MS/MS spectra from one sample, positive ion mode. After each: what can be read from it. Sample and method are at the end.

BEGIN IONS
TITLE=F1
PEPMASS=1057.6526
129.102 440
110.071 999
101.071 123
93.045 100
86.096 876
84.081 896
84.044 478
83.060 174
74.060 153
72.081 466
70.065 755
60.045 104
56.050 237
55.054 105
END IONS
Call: Small ions: 129.102 C6H13N2O+, 110.071 C5H8N3+, 101.071 C4H9N2O+, 93.045 C5H5N2+, 86.096 C5H12N+, 84.081 C5H10N+, 84.044 C4H6NO+, 83.060 C4H7N2+, 74.060 C3H8NO+, 72.081 C4H10N+, 70.065 C4H8N+, 60.045 C2H6NO+, 56.050 C3H6N+, 55.054 C4H7+. RT = 4.2 min

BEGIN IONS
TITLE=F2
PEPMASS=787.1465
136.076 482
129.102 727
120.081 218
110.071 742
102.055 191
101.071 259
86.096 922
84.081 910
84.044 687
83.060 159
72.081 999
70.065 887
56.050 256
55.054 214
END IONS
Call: Small ions: 136.076 C8H10NO+, 129.102 C6H13N2O+, 120.081 C8H10N+, 110.071 C5H8N3+, 102.055 C4H8NO2+, 101.071 C4H9N2O+, 86.096 C5H12N+, 84.081 C5H10N+, 84.044 C4H6NO+, 83.060 C4H7N2+, 72.081 C4H10N+, 70.065 C4H8N+, 56.050 C3H6N+, 55.054 C4H7+. RT = 4.5 min

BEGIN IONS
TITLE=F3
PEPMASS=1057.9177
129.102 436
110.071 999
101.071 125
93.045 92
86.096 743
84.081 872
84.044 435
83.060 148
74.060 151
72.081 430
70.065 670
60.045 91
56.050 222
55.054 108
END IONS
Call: Small ions: 129.102 C6H13N2O+, 110.071 C5H8N3+, 101.071 C4H9N2O+, 93.045 C5H5N2+, 86.096 C5H12N+, 84.081 C5H10N+, 84.044 C4H6NO+, 83.060 C4H7N2+, 74.060 C3H8NO+, 72.081 C4H10N+, 70.065 C4H8N+, 60.045 C2H6NO+, 56.050 C3H6N+, 55.054 C4H7+. RT = 4.2 min

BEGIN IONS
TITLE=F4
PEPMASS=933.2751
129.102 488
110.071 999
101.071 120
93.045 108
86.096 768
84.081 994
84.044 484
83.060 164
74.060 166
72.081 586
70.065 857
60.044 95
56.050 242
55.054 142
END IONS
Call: Small ions: 129.102 C6H13N2O+, 110.071 C5H8N3+, 101.071 C4H9N2O+, 93.045 C5H5N2+, 86.096 C5H12N+, 84.081 C5H10N+, 84.044 C4H6NO+, 83.060 C4H7N2+, 74.060 C3H8NO+, 72.081 C4H10N+, 70.065 C4H8N+, 60.044 C2H6NO+, 56.050 C3H6N+, 55.054 C4H7+. RT = 4.2 min

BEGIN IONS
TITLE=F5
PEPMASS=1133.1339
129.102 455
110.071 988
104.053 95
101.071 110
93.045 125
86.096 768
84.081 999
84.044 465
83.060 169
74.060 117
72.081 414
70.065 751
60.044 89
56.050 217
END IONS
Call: Small ions: 129.102 C6H13N2O+, 110.071 C5H8N3+, 101.071 C4H9N2O+, 93.045 C5H5N2+, 86.096 C5H12N+, 84.081 C5H10N+, 84.044 C4H6NO+, 83.060 C4H7N2+, 74.060 C3H8NO+, 72.081 C4H10N+, 70.065 C4H8N+, 60.044 C2H6NO+, 56.050 C3H6N+. RT = 4.3 min

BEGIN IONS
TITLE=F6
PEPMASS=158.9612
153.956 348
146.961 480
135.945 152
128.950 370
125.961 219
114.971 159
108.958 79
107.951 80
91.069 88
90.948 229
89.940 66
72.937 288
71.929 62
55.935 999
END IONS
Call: Reads as inorganic or metal-containing ion. RT = 4.3 min

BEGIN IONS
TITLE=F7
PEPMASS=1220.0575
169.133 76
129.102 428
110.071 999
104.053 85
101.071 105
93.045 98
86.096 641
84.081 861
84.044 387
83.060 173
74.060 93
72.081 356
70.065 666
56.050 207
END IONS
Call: Small ions: 169.133 C9H17N2O+, 129.102 C6H13N2O+, 110.071 C5H8N3+, 101.071 C4H9N2O+, 93.045 C5H5N2+, 86.096 C5H12N+, 84.081 C5H10N+, 84.044 C4H6NO+, 83.060 C4H7N2+, 74.060 C3H8NO+, 72.081 C4H10N+, 70.065 C4H8N+, 56.050 C3H6N+. RT = 4.2 min

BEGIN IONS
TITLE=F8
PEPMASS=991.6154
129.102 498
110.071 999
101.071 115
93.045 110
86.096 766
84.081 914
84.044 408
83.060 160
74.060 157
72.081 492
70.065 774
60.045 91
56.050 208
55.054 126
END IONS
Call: C48H83N10O12+; most likely C24H41N5O6 as [2M+H]+. No structure assigned. Another ion of the same compound would help confirm this. RT = 4.2 min.
Peak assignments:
55.054: C4H7+
56.050: C3H6N+
60.045: C2H6NO+
70.065: C4H8N+
72.081: C4H10N+
74.060: C3H8NO+
83.060: C4H7N2+
84.044: C4H6NO+
84.081: C5H10N+
86.096: C5H12N+
93.045: C5H5N2+
101.071: C4H9N2O+
110.071: C5H8N3+
129.102: C6H13N2O+

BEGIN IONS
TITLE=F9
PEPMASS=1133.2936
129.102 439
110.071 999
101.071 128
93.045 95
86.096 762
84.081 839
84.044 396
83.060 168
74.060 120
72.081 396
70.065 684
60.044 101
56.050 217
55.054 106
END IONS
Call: Small ions: 129.102 C6H13N2O+, 110.071 C5H8N3+, 101.071 C4H9N2O+, 93.045 C5H5N2+, 86.096 C5H12N+, 84.081 C5H10N+, 84.044 C4H6NO+, 83.060 C4H7N2+, 74.060 C3H8NO+, 72.081 C4H10N+, 70.065 C4H8N+, 60.044 C2H6NO+, 56.050 C3H6N+, 55.054 C4H7+. RT = 4.2 min

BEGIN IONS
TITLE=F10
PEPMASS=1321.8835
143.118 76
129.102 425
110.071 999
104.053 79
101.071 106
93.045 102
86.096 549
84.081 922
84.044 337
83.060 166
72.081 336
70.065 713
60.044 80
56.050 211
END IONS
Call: Small ions: 143.118 C7H15N2O+, 129.102 C6H13N2O+, 110.071 C5H8N3+, 101.071 C4H9N2O+, 93.045 C5H5N2+, 86.096 C5H12N+, 84.081 C5H10N+, 84.044 C4H6NO+, 83.060 C4H7N2+, 72.081 C4H10N+, 70.065 C4H8N+, 60.044 C2H6NO+, 56.050 C3H6N+. RT = 4.2 min

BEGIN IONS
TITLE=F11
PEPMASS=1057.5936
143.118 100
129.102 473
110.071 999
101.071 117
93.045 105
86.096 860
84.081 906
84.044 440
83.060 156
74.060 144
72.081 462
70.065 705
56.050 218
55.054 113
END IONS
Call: Small ions: 143.118 C7H15N2O+, 129.102 C6H13N2O+, 110.071 C5H8N3+, 101.071 C4H9N2O+, 93.045 C5H5N2+, 86.096 C5H12N+, 84.081 C5H10N+, 84.044 C4H6NO+, 83.060 C4H7N2+, 74.060 C3H8NO+, 72.081 C4H10N+, 70.065 C4H8N+, 56.050 C3H6N+, 55.054 C4H7+. RT = 4.2 min

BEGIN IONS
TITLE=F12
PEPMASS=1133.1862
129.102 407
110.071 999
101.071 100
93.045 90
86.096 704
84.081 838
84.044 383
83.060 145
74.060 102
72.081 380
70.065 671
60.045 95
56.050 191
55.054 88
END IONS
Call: Small ions: 129.102 C6H13N2O+, 110.071 C5H8N3+, 101.071 C4H9N2O+, 93.045 C5H5N2+, 86.096 C5H12N+, 84.081 C5H10N+, 84.044 C4H6NO+, 83.060 C4H7N2+, 74.060 C3H8NO+, 72.081 C4H10N+, 70.065 C4H8N+, 60.045 C2H6NO+, 56.050 C3H6N+, 55.054 C4H7+. RT = 4.2 min

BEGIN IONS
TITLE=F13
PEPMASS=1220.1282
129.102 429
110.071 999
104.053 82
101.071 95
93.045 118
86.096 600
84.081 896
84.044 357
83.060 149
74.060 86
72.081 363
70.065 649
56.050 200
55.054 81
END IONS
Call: Small ions: 129.102 C6H13N2O+, 110.071 C5H8N3+, 101.071 C4H9N2O+, 93.045 C5H5N2+, 86.096 C5H12N+, 84.081 C5H10N+, 84.044 C4H6NO+, 83.060 C4H7N2+, 74.060 C3H8NO+, 72.081 C4H10N+, 70.065 C4H8N+, 56.050 C3H6N+, 55.054 C4H7+. RT = 4.2 min

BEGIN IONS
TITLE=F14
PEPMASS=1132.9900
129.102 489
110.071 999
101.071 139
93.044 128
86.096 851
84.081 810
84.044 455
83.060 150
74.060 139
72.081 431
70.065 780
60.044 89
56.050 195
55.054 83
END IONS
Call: Small ions: 129.102 C6H13N2O+, 110.071 C5H8N3+, 101.071 C4H9N2O+, 93.044 C5H5N2+, 86.096 C5H12N+, 84.081 C5H10N+, 84.044 C4H6NO+, 83.060 C4H7N2+, 74.060 C3H8NO+, 72.081 C4H10N+, 70.065 C4H8N+, 60.044 C2H6NO+, 56.050 C3H6N+, 55.054 C4H7+. RT = 4.3 min

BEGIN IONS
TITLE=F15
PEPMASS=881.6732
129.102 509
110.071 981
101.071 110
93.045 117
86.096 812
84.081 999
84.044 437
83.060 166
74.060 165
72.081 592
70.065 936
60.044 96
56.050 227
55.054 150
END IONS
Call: Small ions: 129.102 C6H13N2O+, 110.071 C5H8N3+, 101.071 C4H9N2O+, 93.045 C5H5N2+, 86.096 C5H12N+, 84.081 C5H10N+, 84.044 C4H6NO+, 83.060 C4H7N2+, 74.060 C3H8NO+, 72.081 C4H10N+, 70.065 C4H8N+, 60.044 C2H6NO+, 56.050 C3H6N+, 55.054 C4H7+. RT = 4.2 min

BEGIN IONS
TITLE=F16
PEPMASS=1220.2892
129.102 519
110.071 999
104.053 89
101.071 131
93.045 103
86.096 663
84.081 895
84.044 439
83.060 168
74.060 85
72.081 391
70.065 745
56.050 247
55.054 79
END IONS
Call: Small ions: 129.102 C6H13N2O+, 110.071 C5H8N3+, 101.071 C4H9N2O+, 93.045 C5H5N2+, 86.096 C5H12N+, 84.081 C5H10N+, 84.044 C4H6NO+, 83.060 C4H7N2+, 74.060 C3H8NO+, 72.081 C4H10N+, 70.065 C4H8N+, 56.050 C3H6N+, 55.054 C4H7+. RT = 4.2 min

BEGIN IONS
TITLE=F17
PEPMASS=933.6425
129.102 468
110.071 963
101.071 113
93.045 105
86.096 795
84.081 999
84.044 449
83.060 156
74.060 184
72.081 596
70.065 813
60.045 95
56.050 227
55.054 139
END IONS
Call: Small ions: 129.102 C6H13N2O+, 110.071 C5H8N3+, 101.071 C4H9N2O+, 93.045 C5H5N2+, 86.096 C5H12N+, 84.081 C5H10N+, 84.044 C4H6NO+, 83.060 C4H7N2+, 74.060 C3H8NO+, 72.081 C4H10N+, 70.065 C4H8N+, 60.045 C2H6NO+, 56.050 C3H6N+, 55.054 C4H7+. RT = 4.2 min

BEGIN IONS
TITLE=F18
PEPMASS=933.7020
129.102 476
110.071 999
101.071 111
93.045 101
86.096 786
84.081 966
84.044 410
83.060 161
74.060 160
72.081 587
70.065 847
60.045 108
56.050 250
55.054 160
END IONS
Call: Small ions: 129.102 C6H13N2O+, 110.071 C5H8N3+, 101.071 C4H9N2O+, 93.045 C5H5N2+, 86.096 C5H12N+, 84.081 C5H10N+, 84.044 C4H6NO+, 83.060 C4H7N2+, 74.060 C3H8NO+, 72.081 C4H10N+, 70.065 C4H8N+, 60.045 C2H6NO+, 56.050 C3H6N+, 55.054 C4H7+. RT = 4.2 min

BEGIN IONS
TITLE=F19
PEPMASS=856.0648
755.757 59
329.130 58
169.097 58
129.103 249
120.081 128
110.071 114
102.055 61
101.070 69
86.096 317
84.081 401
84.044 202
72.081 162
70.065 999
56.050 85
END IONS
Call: Small ions: 169.097 C8H13N2O2+, 129.103 C6H13N2O+, 120.081 C8H10N+, 110.071 C5H8N3+, 102.055 C4H8NO2+, 101.070 C4H9N2O+, 86.096 C5H12N+, 84.081 C5H10N+, 84.044 C4H6NO+, 72.081 C4H10N+, 70.065 C4H8N+, 56.050 C3H6N+. RT = 4.4 min

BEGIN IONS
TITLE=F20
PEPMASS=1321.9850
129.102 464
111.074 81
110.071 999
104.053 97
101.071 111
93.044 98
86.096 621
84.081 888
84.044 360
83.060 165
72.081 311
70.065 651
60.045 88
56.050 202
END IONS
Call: Small ions: 129.102 C6H13N2O+, 110.071 C5H8N3+, 101.071 C4H9N2O+, 93.044 C5H5N2+, 86.096 C5H12N+, 84.081 C5H10N+, 84.044 C4H6NO+, 83.060 C4H7N2+, 72.081 C4H10N+, 70.065 C4H8N+, 60.045 C2H6NO+, 56.050 C3H6N+. RT = 4.2 min

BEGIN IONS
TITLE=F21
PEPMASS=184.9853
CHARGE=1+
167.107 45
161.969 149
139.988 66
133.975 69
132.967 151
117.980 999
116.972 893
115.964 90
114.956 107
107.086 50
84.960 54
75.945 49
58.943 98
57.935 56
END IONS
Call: Reads as inorganic or metal-containing ion. RT = 4.4 min

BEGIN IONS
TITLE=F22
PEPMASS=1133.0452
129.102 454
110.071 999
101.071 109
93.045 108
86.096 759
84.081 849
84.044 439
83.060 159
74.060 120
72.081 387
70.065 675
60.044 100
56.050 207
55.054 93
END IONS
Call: Small ions: 129.102 C6H13N2O+, 110.071 C5H8N3+, 101.071 C4H9N2O+, 93.045 C5H5N2+, 86.096 C5H12N+, 84.081 C5H10N+, 84.044 C4H6NO+, 83.060 C4H7N2+, 74.060 C3H8NO+, 72.081 C4H10N+, 70.065 C4H8N+, 60.044 C2H6NO+, 56.050 C3H6N+, 55.054 C4H7+. RT = 4.2 min

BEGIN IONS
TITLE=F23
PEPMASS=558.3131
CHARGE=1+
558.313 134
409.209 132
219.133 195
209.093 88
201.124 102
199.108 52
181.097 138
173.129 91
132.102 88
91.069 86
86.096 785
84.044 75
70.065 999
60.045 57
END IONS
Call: C25H44N5O9+; most likely C25H43N5O9 as [M+H]+. No structure assigned. This scan alone may not settle the call. RT = 4.3 min.
Peak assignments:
60.045: C2H6NO+
70.065: C4H8N+
84.044: C4H6NO+
86.096: C5H12N+
132.102: C6H14NO2+
173.129: C8H17N2O2+
181.097: C9H13N2O2+
199.108: C9H15N2O3+
201.124: C9H17N2O3+
219.133: C9H19N2O4+
558.313: C25H44N5O9+ precursor

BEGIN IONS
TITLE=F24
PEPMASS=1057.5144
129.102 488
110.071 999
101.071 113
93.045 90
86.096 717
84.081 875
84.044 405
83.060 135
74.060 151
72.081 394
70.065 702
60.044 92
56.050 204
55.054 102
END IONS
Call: Small ions: 129.102 C6H13N2O+, 110.071 C5H8N3+, 101.071 C4H9N2O+, 93.045 C5H5N2+, 86.096 C5H12N+, 84.081 C5H10N+, 84.044 C4H6NO+, 83.060 C4H7N2+, 74.060 C3H8NO+, 72.081 C4H10N+, 70.065 C4H8N+, 60.044 C2H6NO+, 56.050 C3H6N+, 55.054 C4H7+. RT = 4.2 min

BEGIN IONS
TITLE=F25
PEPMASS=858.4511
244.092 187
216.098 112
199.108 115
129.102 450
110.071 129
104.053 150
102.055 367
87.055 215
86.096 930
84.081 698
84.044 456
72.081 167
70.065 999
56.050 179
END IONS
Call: Small ions: 129.102 C6H13N2O+, 110.071 C5H8N3+, 102.055 C4H8NO2+, 87.055 C3H7N2O+, 86.096 C5H12N+, 84.081 C5H10N+, 84.044 C4H6NO+, 72.081 C4H10N+, 70.065 C4H8N+, 56.050 C3H6N+. RT = 4.5 min

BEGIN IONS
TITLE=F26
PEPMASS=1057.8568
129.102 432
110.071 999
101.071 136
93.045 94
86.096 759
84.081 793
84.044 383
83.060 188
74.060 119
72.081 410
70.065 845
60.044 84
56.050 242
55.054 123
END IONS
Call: Small ions: 129.102 C6H13N2O+, 110.071 C5H8N3+, 101.071 C4H9N2O+, 93.045 C5H5N2+, 86.096 C5H12N+, 84.081 C5H10N+, 84.044 C4H6NO+, 83.060 C4H7N2+, 74.060 C3H8NO+, 72.081 C4H10N+, 70.065 C4H8N+, 60.044 C2H6NO+, 56.050 C3H6N+, 55.054 C4H7+. RT = 4.3 min

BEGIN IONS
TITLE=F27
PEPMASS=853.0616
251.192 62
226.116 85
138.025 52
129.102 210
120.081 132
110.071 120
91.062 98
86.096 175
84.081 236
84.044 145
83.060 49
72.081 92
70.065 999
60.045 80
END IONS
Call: Small ions: 129.102 C6H13N2O+, 120.081 C8H10N+, 110.071 C5H8N3+, 86.096 C5H12N+, 84.081 C5H10N+, 84.044 C4H6NO+, 72.081 C4H10N+, 70.065 C4H8N+, 60.045 C2H6NO+. RT = 4.4 min

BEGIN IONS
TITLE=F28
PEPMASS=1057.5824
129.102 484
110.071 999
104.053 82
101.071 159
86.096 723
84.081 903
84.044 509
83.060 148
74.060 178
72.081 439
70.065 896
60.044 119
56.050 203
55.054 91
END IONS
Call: Small ions: 129.102 C6H13N2O+, 110.071 C5H8N3+, 101.071 C4H9N2O+, 86.096 C5H12N+, 84.081 C5H10N+, 84.044 C4H6NO+, 83.060 C4H7N2+, 74.060 C3H8NO+, 72.081 C4H10N+, 70.065 C4H8N+, 60.044 C2H6NO+, 56.050 C3H6N+, 55.054 C4H7+. RT = 4.2 min

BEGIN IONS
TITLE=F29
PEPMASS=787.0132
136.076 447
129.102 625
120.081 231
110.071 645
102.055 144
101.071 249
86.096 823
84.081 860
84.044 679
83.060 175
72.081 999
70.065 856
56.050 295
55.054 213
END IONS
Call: Small ions: 136.076 C8H10NO+, 129.102 C6H13N2O+, 120.081 C8H10N+, 110.071 C5H8N3+, 102.055 C4H8NO2+, 101.071 C4H9N2O+, 86.096 C5H12N+, 84.081 C5H10N+, 84.044 C4H6NO+, 83.060 C4H7N2+, 72.081 C4H10N+, 70.065 C4H8N+, 56.050 C3H6N+, 55.054 C4H7+. RT = 4.5 min

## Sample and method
Organism: Mus musculus
Acquired on: Q Exactive
Study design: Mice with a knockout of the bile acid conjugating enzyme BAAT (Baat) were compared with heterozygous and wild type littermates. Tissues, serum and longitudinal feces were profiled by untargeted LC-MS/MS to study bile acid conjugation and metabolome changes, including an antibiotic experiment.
Extract: 70% methanol
Genotype: Baat knockout
Material: feces
Dataset: BAAT knockout mouse metabolome
Tags: Mouse, bile acid, BAAT
